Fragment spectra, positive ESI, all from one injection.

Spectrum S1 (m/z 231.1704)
Peak: 58.066 / 64 [C3H8N+] | Peak: 74.061 / 8 [C3H8NO+] | Peak: 81.071 / 7 [C6H9+] | Peak: 82.066 / 6 [C5H8N+]
Peak: 85.029 / 21 [C4H5O2+] | Peak: 98.097 / 7 [C6H12N+] | Peak: 99.045 / 3 [C5H7O2+] | Peak: 99.092 / 7 [C5H11N2+]
Peak: 111.081 / 2 | Peak: 118.087 / 7 [C5H12NO2+] | Peak: 121.101 / 3 [C9H13+] | Peak: 123.117 / 7 [C9H15+]
Peak: 128.047 / 3 | Peak: 130.086 / 3 [C6H12NO2+] | Peak: 140.143 / 14 [C9H18N+] | Peak: 142.086 / 3 [C7H12NO2+]
Peak: 154.123 / 2 | Peak: 156.139 / 2 | Peak: 158.081 / 18 [C7H12NO3+] | Peak: 167.106 / 3
Peak: 173.081 / 4 | Peak: 231.170 / 100 [precursor]
What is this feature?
Tentative composition C11H23N2O3+. Estimated probability 0.59. Observed at 1.7 min.

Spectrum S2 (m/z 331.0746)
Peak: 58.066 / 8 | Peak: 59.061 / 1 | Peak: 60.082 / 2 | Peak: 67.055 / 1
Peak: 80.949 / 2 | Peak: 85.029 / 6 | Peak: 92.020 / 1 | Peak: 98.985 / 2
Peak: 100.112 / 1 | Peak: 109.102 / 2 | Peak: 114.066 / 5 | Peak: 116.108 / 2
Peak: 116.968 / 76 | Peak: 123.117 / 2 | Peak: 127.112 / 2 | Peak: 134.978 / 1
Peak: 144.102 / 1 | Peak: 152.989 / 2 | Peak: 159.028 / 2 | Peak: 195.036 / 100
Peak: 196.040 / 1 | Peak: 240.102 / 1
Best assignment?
By mass alone: 114.066 C4H8N3O+, 85.029 C4H5O2+. Formula: undetermined. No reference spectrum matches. Observed at 1.7 min.

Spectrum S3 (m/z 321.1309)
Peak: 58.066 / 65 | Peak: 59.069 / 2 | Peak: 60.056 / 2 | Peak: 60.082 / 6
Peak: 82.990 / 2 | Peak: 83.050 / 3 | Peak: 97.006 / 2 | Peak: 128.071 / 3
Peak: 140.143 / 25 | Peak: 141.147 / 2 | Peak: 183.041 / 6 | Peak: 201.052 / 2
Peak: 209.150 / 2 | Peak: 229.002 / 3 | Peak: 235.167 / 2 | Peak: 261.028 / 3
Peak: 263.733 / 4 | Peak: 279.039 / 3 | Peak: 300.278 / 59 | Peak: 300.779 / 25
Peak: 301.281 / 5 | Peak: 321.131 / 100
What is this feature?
Tentative composition C12H26KO7+. Another ion of the same compound would help confirm this. Some main peaks are unassigned, so the spectrum may be mixed. Observed at 1.7 min.

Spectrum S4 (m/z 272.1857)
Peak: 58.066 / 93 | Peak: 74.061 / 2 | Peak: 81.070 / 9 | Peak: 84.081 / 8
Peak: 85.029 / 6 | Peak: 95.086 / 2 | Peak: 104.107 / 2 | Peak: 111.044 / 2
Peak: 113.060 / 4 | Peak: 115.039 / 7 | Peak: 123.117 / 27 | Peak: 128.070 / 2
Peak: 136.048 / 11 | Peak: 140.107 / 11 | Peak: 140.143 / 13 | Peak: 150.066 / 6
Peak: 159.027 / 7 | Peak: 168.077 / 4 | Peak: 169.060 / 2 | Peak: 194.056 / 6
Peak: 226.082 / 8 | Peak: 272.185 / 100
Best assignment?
Mass differences fit C5H8O4 to 140.143. By mass alone: 123.117 C9H15+, 115.039 C5H7O3+, 85.029 C4H5O2+, 84.081 C5H10N+, 81.070 C6H9+. Formula: undetermined. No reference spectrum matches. Observed at 1.7 min.

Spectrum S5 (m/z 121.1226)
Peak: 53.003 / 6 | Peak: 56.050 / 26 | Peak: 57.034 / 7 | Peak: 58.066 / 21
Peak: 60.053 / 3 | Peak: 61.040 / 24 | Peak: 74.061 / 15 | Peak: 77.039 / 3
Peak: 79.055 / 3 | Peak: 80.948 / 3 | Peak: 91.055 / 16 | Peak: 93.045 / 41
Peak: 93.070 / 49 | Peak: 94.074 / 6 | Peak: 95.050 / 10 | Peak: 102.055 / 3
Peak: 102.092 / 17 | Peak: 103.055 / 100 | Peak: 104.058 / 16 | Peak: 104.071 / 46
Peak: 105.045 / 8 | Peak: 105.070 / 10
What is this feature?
Formula: undetermined. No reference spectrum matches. Observed at 1.7 min.

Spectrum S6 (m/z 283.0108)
Peak: 58.066 / 5 | Peak: 69.034 / 1 | Peak: 80.948 / 1 | Peak: 83.049 / 1
Peak: 85.029 / 1 | Peak: 87.044 / 1 | Peak: 89.060 / 32 [C4H9O2+] | Peak: 92.022 / 1
Peak: 95.086 / 1 | Peak: 110.072 / 2 | Peak: 119.049 / 15 | Peak: 133.086 / 12 [C6H13O3+]
Peak: 140.143 / 3 | Peak: 150.077 / 2 | Peak: 151.061 / 1 | Peak: 170.092 / 1
Peak: 177.112 / 3 | Peak: 182.154 / 1 | Peak: 190.031 / 1 | Peak: 239.148 / 1
Peak: 283.010 / 100 [precursor]
Which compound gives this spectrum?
Tentative composition C6H14NaO7P2+. Another ion of the same compound would help confirm this. Estimated probability 0.57. Observed at 1.7 min.

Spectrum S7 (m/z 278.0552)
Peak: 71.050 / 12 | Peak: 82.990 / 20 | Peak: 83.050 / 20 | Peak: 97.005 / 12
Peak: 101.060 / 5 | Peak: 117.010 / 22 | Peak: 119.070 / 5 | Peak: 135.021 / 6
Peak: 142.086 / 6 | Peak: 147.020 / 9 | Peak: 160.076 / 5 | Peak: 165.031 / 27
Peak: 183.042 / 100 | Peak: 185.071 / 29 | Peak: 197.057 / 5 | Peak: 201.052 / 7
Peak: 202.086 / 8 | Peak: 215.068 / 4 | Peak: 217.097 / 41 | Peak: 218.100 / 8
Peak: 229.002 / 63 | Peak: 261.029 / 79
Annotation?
Tentative composition C6H18NO7P2+. Observed at 1.7 min.

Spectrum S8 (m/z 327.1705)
Peak: 58.066 / 2 | Peak: 59.050 / 2 | Peak: 89.060 / 14 | Peak: 98.985 / 4
Peak: 99.044 / 2 | Peak: 103.055 / 2 | Peak: 114.067 / 5 | Peak: 120.081 / 100 [C8H10N+]
Peak: 121.084 / 4 | Peak: 133.086 / 5 | Peak: 140.144 / 2 | Peak: 171.002 / 7
Peak: 172.006 / 2 | Peak: 180.102 / 34 [C10H14NO2+] | Peak: 216.024 / 3 | Peak: 267.147 / 1
Peak: 311.206 / 2 | Peak: 327.169 / 12 [precursor]
Best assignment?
[M+H]+ of C19H22N2O3; probably COC(=O)C(Cc1ccccc1)NC(=O)C(N)Cc1ccccc1 or a near isomer. Class: Carboxylic acids and derivatives. Estimated probability 0.77. Observed at 1.7 min.
Candidates for C19H22N2O3 [M+H]+, with the chance of each: COC(=O)C(Cc1ccccc1)NC(=O)C(N)Cc1ccccc1 (77%); none of these (23%)

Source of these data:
Source: Homo sapiens
Instrument: Q-Exactive MS
Study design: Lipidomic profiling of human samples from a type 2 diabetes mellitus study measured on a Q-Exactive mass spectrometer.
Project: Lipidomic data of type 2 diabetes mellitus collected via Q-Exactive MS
